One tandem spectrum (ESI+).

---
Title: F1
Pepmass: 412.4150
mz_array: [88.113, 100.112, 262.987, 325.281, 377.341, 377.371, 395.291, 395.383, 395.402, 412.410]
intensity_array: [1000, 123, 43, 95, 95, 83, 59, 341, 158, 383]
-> Ion formula C26H54NO2+; adduct and structure open. This scan alone may not settle the call. It comes off at 4.0 min.

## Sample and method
Sample origin: Homo sapiens
Method: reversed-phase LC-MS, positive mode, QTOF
Treatment: peak exercise
Material: plasma
Clinical group: healthy control
Study: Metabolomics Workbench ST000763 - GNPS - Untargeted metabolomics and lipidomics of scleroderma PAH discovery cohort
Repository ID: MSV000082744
